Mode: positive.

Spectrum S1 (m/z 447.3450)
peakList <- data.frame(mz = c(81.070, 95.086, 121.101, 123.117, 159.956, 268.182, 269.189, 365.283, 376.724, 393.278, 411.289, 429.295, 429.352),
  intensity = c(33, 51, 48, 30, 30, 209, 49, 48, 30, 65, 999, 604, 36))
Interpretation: Ion formula probably C28H47O4+. This scan alone may not settle the call. Much of the strong signal is not assigned to this ion. Elutes at 354 s.

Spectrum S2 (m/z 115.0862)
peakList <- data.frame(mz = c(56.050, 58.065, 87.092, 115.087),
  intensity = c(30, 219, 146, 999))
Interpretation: Ion C5H11N2O+, likely [M+H]+ of C5H10N2O; structure open. (p = 0.90). Elutes at 377 s.
Candidates for C5H10N2O [M+H]+, with the chance of each: 1,3-Dimethyl-2-imidazolidinone, CN1CCN(C)C1=O (34%) | 1-methylpiperazin-2-one, CN1CCNCC1=O (7%) | something else (59%)

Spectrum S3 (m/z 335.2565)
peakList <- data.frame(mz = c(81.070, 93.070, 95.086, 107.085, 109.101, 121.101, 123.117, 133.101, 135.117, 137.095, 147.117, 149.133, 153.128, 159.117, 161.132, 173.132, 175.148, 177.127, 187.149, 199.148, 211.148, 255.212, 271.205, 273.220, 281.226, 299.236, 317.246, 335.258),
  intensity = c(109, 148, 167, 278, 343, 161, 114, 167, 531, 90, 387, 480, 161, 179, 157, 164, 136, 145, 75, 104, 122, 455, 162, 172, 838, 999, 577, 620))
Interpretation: Tentatively 11-Keto-pregnanediol, CC(O)C1CCC2C3CCC4CC(O)CCC4(C)C3C(=O)CC12C or a related isomer (C21H34O3, [M+H]+). (p = 0.64). Elutes at 367 s.
Candidates for C21H34O3 [M+H]+, with the chance of each: 11-Keto-pregnanediol, CC(O)C1CCC2C3CCC4CC(O)CCC4(C)C3C(=O)CC12C (11%) | something else (89%)

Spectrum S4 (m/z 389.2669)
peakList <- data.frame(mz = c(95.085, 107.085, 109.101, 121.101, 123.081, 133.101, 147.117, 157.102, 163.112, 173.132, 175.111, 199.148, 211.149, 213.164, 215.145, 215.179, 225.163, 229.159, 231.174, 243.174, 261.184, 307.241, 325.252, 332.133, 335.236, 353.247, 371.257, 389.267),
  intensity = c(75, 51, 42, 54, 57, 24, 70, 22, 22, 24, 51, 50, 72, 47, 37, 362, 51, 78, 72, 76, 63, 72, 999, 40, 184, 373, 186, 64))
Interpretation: Tentatively 3,12-Diketocholanic acid, CC(CCC(=O)O)C1CCC2C3CCC4CC(=O)CCC4(C)C3CC(=O)C12C or a related isomer (C24H36O4, [M+H]+). (p = 0.51). Elutes at 368 s.
Candidates for C24H36O4 [M+H]+, with the chance of each: 3,12-Diketocholanic acid, CC(CCC(=O)O)C1CCC2C3CCC4CC(=O)CCC4(C)C3CC(=O)C12C (40%) | 7,12-Dioxo-5beta-cholan-24-oic acid, CC(CCC(=O)O)C1CCC2C3C(=O)CC4CCCCC4(C)C3CC(=O)C12C (4%) | something else (56%)

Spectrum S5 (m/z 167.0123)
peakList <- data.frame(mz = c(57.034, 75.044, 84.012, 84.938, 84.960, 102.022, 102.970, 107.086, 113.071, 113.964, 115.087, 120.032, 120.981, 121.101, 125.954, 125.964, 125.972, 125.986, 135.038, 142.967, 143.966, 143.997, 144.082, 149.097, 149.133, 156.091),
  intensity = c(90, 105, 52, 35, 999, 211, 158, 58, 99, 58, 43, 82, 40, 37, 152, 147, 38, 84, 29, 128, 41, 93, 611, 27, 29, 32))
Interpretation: Reads as calcium adduct ion (CaC5H7N2O2+). (p = 0.60). Elutes at 379 s.

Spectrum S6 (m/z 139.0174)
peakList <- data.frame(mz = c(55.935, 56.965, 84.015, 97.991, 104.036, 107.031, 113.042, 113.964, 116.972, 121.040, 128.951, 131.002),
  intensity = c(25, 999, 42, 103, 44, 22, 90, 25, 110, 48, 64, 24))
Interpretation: Reads as calcium adduct ion (CaC4H7N2O+). (p = 0.92). Elutes at 375 s.

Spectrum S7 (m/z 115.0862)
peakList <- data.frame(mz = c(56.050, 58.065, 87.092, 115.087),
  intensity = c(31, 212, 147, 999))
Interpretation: Ion C5H11N2O+, likely [M+H]+ of C5H10N2O; structure open. (p = 0.90). Elutes at 371 s.
Candidates for C5H10N2O [M+H]+, with the chance of each: 1,3-Dimethyl-2-imidazolidinone, CN1CCN(C)C1=O (34%) | 1-methylpiperazin-2-one, CN1CCNCC1=O (7%) | something else (59%)

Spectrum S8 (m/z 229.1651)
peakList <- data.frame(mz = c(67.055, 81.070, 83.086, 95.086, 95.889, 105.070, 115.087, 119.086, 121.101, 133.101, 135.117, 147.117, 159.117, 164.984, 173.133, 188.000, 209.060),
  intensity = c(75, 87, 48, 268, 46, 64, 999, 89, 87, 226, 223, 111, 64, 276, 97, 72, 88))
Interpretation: Ion formula C10H21N4O2+; adduct and structure open. This scan alone may not settle the call. (p = 0.97). Elutes at 364 s.

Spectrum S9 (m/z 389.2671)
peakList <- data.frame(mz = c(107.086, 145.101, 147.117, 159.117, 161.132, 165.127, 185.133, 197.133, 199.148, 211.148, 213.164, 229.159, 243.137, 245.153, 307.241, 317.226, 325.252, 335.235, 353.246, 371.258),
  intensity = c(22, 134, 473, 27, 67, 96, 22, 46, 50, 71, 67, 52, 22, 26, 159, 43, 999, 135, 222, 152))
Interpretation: [M+H]+ of C24H36O4; best candidate, uncertain: 3,12-Diketocholanic acid, CC(CCC(=O)O)C1CCC2C3CCC4CC(=O)CCC4(C)C3CC(=O)C12C. (p = 0.66). Elutes at 378 s.
Candidates for C24H36O4 [M+H]+, with the chance of each: 3,12-Diketocholanic acid, CC(CCC(=O)O)C1CCC2C3CCC4CC(=O)CCC4(C)C3CC(=O)C12C (66%) | 7,12-Dioxo-5beta-cholan-24-oic acid, CC(CCC(=O)O)C1CCC2C3C(=O)CC4CCCCC4(C)C3CC(=O)C12C (3%) | something else (31%)

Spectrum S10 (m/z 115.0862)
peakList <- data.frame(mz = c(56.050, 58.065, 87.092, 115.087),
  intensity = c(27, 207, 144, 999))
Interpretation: [M+H]+ of C5H10N2O; best candidate, uncertain: 1,3-Dimethyl-2-imidazolidinone, CN1CCN(C)C1=O. (p = 0.68). Elutes at 353 s.
Candidates for C5H10N2O [M+H]+, with the chance of each: 1,3-Dimethyl-2-imidazolidinone, CN1CCN(C)C1=O (68%) | 1-methylpiperazin-2-one, CN1CCNCC1=O (7%) | something else (25%)

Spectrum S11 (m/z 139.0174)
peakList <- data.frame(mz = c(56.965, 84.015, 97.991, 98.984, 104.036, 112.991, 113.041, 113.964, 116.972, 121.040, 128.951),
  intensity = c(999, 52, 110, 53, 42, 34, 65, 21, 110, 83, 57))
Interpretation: Reads as calcium adduct ion (CaC4H7N2O+). (p = 0.92). Elutes at 367 s.

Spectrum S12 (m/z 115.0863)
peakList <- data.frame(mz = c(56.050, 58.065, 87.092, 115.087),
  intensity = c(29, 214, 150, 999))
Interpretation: Ion C5H11N2O+, likely [M+H]+ of C5H10N2O; structure open. (p = 0.90). Elutes at 382 s.
Candidates for C5H10N2O [M+H]+, with the chance of each: 1,3-Dimethyl-2-imidazolidinone, CN1CCN(C)C1=O (34%) | 1-methylpiperazin-2-one, CN1CCNCC1=O (7%) | something else (59%)

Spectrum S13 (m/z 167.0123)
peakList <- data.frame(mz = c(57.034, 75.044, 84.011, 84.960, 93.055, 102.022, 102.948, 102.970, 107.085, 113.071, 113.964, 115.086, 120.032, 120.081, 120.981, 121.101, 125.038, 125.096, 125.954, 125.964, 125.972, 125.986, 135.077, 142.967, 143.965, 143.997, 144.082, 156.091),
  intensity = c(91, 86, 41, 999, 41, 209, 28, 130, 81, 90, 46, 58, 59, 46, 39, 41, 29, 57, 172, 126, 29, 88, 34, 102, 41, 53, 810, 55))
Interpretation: Reads as calcium adduct ion (CaC5H7N2O2+). (p = 0.60). Elutes at 357 s.

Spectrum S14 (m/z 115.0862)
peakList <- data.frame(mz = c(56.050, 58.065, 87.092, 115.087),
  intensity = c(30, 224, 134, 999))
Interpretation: Ion C5H11N2O+, likely [M+H]+ of C5H10N2O; structure open. (p = 0.90). Elutes at 359 s.
Candidates for C5H10N2O [M+H]+, with the chance of each: 1,3-Dimethyl-2-imidazolidinone, CN1CCN(C)C1=O (34%) | 1-methylpiperazin-2-one, CN1CCNCC1=O (7%) | something else (59%)

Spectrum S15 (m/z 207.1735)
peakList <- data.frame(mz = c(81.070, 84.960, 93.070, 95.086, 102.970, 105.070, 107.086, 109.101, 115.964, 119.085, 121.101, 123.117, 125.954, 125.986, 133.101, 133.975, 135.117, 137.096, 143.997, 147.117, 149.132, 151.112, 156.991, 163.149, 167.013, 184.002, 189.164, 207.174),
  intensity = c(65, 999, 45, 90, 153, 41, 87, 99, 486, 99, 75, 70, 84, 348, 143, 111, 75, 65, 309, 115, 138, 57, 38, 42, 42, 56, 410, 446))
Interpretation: Ion formula C14H23O+; adduct and structure open. Much of the strong signal is not assigned to this ion. Elutes at 359 s.

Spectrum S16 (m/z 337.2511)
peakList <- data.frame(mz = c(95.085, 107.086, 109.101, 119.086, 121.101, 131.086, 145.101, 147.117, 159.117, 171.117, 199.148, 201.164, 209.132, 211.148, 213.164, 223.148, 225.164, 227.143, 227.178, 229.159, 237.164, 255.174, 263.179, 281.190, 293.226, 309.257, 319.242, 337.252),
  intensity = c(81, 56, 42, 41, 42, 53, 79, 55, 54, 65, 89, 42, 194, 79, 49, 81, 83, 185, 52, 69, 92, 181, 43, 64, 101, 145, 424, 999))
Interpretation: Ion formula probably C24H33O+. This scan alone may not settle the call. (p = 0.85). Elutes at 372 s.

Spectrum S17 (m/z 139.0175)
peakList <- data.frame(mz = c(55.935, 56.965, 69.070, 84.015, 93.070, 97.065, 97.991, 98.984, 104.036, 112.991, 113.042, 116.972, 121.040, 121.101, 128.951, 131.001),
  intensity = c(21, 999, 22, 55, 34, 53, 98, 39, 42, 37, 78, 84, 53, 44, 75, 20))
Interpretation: Reads as calcium adduct ion (CaC4H7N2O+). (p = 0.92). Elutes at 356 s.

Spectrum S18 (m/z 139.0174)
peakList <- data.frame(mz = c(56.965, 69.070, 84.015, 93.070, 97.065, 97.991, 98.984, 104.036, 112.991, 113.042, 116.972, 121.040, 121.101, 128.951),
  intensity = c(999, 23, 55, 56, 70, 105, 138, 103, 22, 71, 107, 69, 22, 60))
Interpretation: Reads as calcium adduct ion (CaC4H7N2O+). (p = 0.92). Elutes at 361 s.

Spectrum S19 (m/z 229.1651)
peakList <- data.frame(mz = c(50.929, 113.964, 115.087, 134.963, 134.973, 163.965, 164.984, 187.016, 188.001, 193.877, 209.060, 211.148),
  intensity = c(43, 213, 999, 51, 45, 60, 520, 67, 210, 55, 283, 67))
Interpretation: Ion formula C10H21N4O2+; adduct and structure open. Elutes at 358 s.

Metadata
Organism: Felis chaus
Acquired on: Q Exactive
Method: LC-MS/MS, Q Exactive, DDA
Extract: 50% methanol
Material: feces
Dataset: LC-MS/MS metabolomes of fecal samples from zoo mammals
